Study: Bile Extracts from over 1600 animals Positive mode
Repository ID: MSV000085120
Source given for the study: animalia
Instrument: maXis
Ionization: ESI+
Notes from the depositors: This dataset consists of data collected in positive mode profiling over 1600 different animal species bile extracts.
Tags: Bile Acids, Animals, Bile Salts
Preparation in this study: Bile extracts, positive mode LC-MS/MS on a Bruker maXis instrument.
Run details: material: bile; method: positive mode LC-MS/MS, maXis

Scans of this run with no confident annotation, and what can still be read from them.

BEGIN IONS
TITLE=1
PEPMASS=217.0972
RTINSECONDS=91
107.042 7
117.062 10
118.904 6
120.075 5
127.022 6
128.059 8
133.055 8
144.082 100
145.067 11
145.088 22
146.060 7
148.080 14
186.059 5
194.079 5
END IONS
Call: C12H13N2O2+; most likely C12H12N2O2 as [M+H]+. No structure assigned.
Fragment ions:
144.082 C10H10N+ (C2H3NO2 lost)
146.060 C9H8NO+ (C3H5NO lost)

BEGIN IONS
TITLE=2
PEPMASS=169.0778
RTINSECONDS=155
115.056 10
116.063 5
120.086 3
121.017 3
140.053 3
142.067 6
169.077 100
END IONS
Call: Composition C11H9N2+; not identified further. This scan alone may not settle the call.

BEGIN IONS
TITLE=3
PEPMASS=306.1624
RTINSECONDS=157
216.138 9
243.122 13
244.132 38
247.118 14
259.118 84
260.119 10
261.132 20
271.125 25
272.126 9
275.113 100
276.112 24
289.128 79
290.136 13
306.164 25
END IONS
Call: C15H21N4O3+; most likely C15H20N4O3 as [M+H]+. No structure assigned. What was isolated is the M+1 isotope of that ion.

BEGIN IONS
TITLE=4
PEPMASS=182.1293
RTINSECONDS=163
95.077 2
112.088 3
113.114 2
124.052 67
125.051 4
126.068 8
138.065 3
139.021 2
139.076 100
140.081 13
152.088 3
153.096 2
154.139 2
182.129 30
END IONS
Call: Composition C9H16N3O+; not identified further. This scan alone may not settle the call. Much of the strong signal is not assigned to this ion.

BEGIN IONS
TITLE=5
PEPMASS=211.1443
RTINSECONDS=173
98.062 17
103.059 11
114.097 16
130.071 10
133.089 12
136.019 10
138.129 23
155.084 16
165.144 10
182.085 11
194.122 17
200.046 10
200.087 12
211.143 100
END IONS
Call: Composition C11H19N2O2+; not identified further. This scan alone may not settle the call.

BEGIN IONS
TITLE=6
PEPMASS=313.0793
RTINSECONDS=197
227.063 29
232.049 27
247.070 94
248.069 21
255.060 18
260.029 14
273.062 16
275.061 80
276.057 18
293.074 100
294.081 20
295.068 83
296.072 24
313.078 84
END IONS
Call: C14H12F3N2O3+; most likely C14H11F3N2O3 as [M+H]+. No structure assigned. Class: Benzene and substituted derivatives.
Fragment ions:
260.029 C14H5F3NO+ (2 H2O + NH3 lost)
293.074 C14H11F2N2O3+ (HF lost)
295.068 C14H10F3N2O2+ (H2O lost)
313.078 C14H12F3N2O3+ (precursor)
Structure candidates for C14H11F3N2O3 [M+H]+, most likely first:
5-Hydroxyflunixin, Cc1c(Nc2ncc(O)cc2C(=O)O)cccc1C(F)(F)F (0.11)
other (0.89)

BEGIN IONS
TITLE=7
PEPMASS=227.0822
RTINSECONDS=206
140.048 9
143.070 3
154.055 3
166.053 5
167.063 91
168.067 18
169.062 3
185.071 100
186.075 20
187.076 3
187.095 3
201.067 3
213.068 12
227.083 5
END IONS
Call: Likely methyl 9H-pyrido[3,4-b]indole-3-carboxylate, COC(=O)c1cc2c(cn1)[nH]c1ccccc12 (C13H10N2O2, [M+H]+).

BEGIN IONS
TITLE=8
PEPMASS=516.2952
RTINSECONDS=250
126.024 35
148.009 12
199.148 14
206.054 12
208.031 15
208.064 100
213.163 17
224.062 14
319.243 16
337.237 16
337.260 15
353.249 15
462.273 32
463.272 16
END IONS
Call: Likely Taurocholic acid, CC(CCC(=O)NCCS(=O)(=O)O)C1CCC2C3C(O)CC4CC(O)CCC4(C)C3CC(O)C12C or a close isomer (C26H45NO7S, [M+H]+). Class: Steroids and steroid derivatives.
Fragment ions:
126.024 C2H8NO3S+
199.148 C15H19+
208.064 C7H14NO4S+
213.163 C16H21+
463.272 C23H43O7S+ (C3H3N lost)
Structure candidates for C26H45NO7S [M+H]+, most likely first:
CC(CCC(=O)NCCS(=O)(=O)O)C1C(O)CC2C3C(O)CC4CC(O)CCC4(C)C3CCC21C (0.17)
CC(CCC(=O)NCCS(=O)(=O)O)C1CCC2C3(O)CCC4CC(O)CCC4(C)C3CC(O)C12C (0.10)
Taurocholic acid, CC(CCC(=O)NCCS(=O)(=O)O)C1CCC2C3C(O)CC4CC(O)CCC4(C)C3CC(O)C12C (0.04)
other (0.69)

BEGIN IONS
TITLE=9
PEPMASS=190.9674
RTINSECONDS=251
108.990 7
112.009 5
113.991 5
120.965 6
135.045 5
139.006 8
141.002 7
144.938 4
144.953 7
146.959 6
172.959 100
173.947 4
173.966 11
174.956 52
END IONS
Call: Reads as inorganic or metal-containing ion.

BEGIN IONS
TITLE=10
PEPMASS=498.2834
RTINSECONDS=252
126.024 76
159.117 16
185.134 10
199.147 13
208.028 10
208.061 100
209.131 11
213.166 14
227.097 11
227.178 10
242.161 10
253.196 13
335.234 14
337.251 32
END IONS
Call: Ion formula probably C26H44NO6S+. Class: Steroids and steroid derivatives.
Fragment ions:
126.024 C2H8NO3S+
159.117 C12H15+
199.147 C15H19+
208.028 C6H10NO5S+
209.131 C16H17+
213.166 C13H25S+
227.178 C17H23+
335.234 C24H31O+ (C2H13NO5S lost)
337.251 C24H33O+ (C2H11NO5S lost)

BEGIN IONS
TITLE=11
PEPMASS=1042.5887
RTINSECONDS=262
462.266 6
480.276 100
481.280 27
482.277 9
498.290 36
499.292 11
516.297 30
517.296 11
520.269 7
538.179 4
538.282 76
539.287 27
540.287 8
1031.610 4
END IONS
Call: Ion formula probably C54H92NO14S2+. Another ion of the same compound would help confirm this.

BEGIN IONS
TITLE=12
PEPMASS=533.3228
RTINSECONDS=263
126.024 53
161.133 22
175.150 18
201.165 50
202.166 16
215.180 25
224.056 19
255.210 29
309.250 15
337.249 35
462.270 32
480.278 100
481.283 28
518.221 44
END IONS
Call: Tentatively CC(CC(O)C(=O)NCCS(=O)(=O)O)C1CCC2C3C(O)CC4CC(O)CCC4(C)C3CCC12C (C26H45NO7S, [M+NH4]+). Class: Steroids and steroid derivatives.
Fragment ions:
126.024 C2H8NO3S+
161.133 C12H17+
255.210 C19H27+
309.250 C18H33N2O2+
462.270 C26H40NO4S+ (H9NO3 lost)
480.278 C26H42NO5S+ (2 H2O + NH3 lost)
Structure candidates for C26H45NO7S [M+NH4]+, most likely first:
CC(CC(O)C(=O)NCCS(=O)(=O)O)C1CCC2C3C(O)CC4CC(O)CCC4(C)C3CCC12C (0.57)
CC(O)(CCC(=O)NCCS(=O)(=O)O)C1CCC2C3C(O)CC4CC(O)CCC4(C)C3CCC21C (in silico) (0.03)
other (0.40)

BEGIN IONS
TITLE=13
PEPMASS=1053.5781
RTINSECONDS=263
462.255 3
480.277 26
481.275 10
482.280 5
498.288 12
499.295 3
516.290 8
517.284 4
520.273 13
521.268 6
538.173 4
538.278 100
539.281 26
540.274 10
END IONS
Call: Composition C52H90N2NaO14S2+; not identified further. Much of the strong signal is not assigned to this ion.

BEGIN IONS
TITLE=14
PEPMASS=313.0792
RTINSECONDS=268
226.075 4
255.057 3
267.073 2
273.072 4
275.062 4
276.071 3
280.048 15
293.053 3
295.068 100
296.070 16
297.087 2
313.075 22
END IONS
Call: Likely 5-Hydroxyflunixin, Cc1c(Nc2ncc(O)cc2C(=O)O)cccc1C(F)(F)F (C14H11F3N2O3, [M+H]+). Class: Benzene and substituted derivatives.
Fragment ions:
295.068 C14H10F3N2O2+ (H2O lost)
Structure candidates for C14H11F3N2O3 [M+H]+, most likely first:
5-Hydroxyflunixin, Cc1c(Nc2ncc(O)cc2C(=O)O)cccc1C(F)(F)F (0.89)
other (0.11)

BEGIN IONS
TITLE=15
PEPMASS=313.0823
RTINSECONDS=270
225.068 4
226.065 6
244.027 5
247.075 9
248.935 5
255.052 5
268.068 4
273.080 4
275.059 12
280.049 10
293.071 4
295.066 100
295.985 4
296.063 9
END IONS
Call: Likely 5-Hydroxyflunixin, Cc1c(Nc2ncc(O)cc2C(=O)O)cccc1C(F)(F)F (C14H11F3N2O3, [M+H]+). This scan alone may not settle the call.
Fragment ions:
225.068 C10H10FN2O3+ (C4H2F2 lost)
247.075 C14H12FO3+ (F2N2 lost)
295.066 C14H10F3N2O2+ (H2O lost)
Structure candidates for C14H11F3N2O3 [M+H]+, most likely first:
5-Hydroxyflunixin, Cc1c(Nc2ncc(O)cc2C(=O)O)cccc1C(F)(F)F (0.82)
other (0.18)

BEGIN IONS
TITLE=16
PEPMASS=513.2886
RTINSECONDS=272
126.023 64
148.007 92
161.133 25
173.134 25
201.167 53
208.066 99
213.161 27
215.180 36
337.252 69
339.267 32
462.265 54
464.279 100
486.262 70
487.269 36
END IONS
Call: Ion formula probably C27H45O7S+. This scan alone may not settle the call.
Fragment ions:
161.133 C12H17+
201.167 C12H25S+
215.180 C16H23+
339.267 C24H35O+ (C3H10O6S lost)
487.269 C25H43O7S+ (C2H2 lost)

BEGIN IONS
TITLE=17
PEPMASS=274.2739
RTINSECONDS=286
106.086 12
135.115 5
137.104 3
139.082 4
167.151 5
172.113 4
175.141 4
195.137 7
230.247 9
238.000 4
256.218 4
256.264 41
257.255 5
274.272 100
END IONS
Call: Ion formula probably C16H36NO2+.
Fragment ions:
106.086 C4H12NO2+ (C12H24 lost)
135.115 C10H15+ (C6H21NO2 lost)
230.247 C14H32NO+ (C2H4O lost)
256.264 C16H34NO+ (H2O lost)
274.272 C16H36NO2+ (precursor)

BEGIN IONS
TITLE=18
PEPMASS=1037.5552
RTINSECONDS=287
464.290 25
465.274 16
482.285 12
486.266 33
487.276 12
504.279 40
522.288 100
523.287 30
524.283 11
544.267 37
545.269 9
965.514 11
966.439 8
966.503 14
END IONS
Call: Ion formula probably C52H90KN2O12S2+. Another ion of the same compound would help confirm this. Much of the strong signal is not assigned to this ion.

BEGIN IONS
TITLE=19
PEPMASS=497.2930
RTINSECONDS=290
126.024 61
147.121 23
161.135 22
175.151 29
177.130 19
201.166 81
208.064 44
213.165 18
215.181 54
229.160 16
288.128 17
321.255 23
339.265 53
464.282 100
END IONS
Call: C27H45O6S+; most likely C27H48O8S as [M+H-2H2O]+. No structure assigned. This scan alone may not settle the call.
Fragment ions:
147.121 C8H19S+
161.135 C9H21S+
175.151 C10H23S+
177.130 C9H21OS+
321.255 C24H33+ (C3H12O6S lost)
339.265 C24H35O+ (C3H10O5S lost)
Structure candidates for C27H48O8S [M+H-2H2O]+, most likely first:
CC(COS(=O)(=O)O)C(O)CCC(C)C1CCC2C3C(O)CC4CC(O)CCC4(C)C3CC(O)C12C (0.04)
CC(CO)C(CCC(C)C1CCC2C3C(O)CC4CC(O)CCC4(C)C3CC(O)C12C)OS(=O)(=O)O (in silico) (0.04)
5b-Cyprinol sulfate, CC(CCCC(CO)COS(=O)(=O)O)C1CCC2C3C(O)CC4CC(O)CCC4(C)C3CC(O)C12C (0.03)
other (0.89)

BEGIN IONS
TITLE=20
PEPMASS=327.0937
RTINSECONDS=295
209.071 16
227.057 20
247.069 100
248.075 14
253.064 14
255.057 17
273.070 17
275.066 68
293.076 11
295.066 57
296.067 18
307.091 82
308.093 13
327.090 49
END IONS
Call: Ion formula probably C15H14F3N2O3+.
Fragment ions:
253.064 C13H11F2O3+ (C2H3FN2 lost)
255.057 C11H9F2N2O3+ (C4H5F lost)
273.070 C13H12F3O3+ (C2H2N2 lost)
275.066 C11H10F3N2O3+ (C4H4 lost)
295.066 C14H10F3N2O2+ (CH4O lost)
307.091 C15H13F2N2O3+ (HF lost)

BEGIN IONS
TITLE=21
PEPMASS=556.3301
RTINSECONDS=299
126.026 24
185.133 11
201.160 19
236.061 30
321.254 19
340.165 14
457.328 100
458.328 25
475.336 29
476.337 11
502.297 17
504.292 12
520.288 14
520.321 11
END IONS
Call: Ion formula probably C29H50NO7S+. Class: Steroids and steroid derivatives.
Fragment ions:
236.061 C8H14NO5S+
457.328 C29H45O4+ (H5NO3S lost)
475.336 C29H47O5+ (H3NO2S lost)
502.297 C29H44NO4S+ (3 H2O lost)
520.321 C29H46NO7+ (H4S lost)

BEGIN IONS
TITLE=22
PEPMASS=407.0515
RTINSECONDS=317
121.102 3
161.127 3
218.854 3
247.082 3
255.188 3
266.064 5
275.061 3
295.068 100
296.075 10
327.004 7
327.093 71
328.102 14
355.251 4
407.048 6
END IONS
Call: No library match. Ranked ion formulas (unconfirmed): C12H20KN2O9S+, score 0.23. Precursor loses SO3 to 327.093.

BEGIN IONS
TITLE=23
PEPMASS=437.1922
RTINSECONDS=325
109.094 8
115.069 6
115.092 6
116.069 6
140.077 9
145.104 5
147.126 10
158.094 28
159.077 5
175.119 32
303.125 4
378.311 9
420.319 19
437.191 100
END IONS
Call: Ion formula probably C24H30NaO6+. This scan alone may not settle the call.

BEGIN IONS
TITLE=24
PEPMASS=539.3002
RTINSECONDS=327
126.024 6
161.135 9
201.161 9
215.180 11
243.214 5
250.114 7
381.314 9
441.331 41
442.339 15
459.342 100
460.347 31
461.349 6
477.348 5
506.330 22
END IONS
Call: C27H48NaO7S+; most likely C27H48O7S as [M+Na]+. No structure assigned. Class: Steroids and steroid derivatives.
Fragment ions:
161.135 C9H21S+
243.214 C15H31S+
441.331 C27H46NaO3+ (H2O4S lost)
459.342 C27H48NaO4+ (SO3 lost)

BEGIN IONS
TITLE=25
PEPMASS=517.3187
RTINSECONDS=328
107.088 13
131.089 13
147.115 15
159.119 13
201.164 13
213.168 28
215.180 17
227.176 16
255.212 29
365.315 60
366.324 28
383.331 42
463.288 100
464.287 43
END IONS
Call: C27H49O7S+; most likely C27H48O7S as [M+H]+. No structure assigned.
Fragment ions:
131.089 C7H15S+
147.115 C11H15+
159.119 C9H19S+
201.164 C15H21+
213.168 C13H25S+
383.331 C24H47OS+ (C3H2O6 lost)
463.288 C27H43O4S+ (3 H2O lost)
Structure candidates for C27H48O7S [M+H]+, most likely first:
CC(CCCC(C)C1CCC2C3C(O)CC4CC(O)CCC4(C)C3CC(O)C12C)COS(=O)(=O)O (in silico) (0.13)
other (0.87)

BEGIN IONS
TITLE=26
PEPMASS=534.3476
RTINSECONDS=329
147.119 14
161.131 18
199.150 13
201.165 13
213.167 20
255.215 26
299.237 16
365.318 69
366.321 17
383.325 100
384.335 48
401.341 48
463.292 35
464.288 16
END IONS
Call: Ion formula probably C27H52NO7S+.
Fragment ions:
147.119 C8H19S+
161.131 C12H17+
199.150 C12H23S+
213.167 C13H25S+
255.215 C16H31S+
299.237 C18H35OS+
401.341 C24H49O2S+ (C3H3NO5 lost)
463.292 C27H43O4S+ (H9NO3 lost)

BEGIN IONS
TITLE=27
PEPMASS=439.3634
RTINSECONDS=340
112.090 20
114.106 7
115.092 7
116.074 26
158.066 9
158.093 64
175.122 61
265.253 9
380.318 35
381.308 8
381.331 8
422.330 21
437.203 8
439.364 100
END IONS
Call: Composition C24H47N4O3+; not identified further. This scan alone may not settle the call.
Fragment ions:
158.093 C6H12N3O2+
175.122 C11H15N2+
265.253 C18H33O+ (C6H14N4O2 lost)
380.318 C23H42NO3+ (CH5N3 lost)
381.308 C22H41N2O3+ (C2H6N2 lost)
439.364 C24H47N4O3+ (precursor)

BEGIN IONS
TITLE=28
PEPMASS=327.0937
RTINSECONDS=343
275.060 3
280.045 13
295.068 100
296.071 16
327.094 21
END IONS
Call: C15H14F3N2O3+; most likely C15H13F3N2O3 as [M+H]+. No structure assigned.
Fragment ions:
295.068 C14H10F3N2O2+ (CH4O lost)
327.094 C15H14F3N2O3+ (precursor)
Structure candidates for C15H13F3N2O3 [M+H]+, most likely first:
COC(=O)c1cccnc1Nc1ccc(OC)c(C(F)(F)F)c1 (0.46)
other (0.54)

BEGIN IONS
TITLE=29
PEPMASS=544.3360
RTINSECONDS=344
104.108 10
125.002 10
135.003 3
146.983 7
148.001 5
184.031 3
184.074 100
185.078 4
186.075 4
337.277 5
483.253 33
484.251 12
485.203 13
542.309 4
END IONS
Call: Probably LPC 20:4, C28H50NO7P, as [M+H]+.
Fragment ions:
104.108 C5H14NO+
146.983 C4H4O4P+
337.277 C21H37O3+
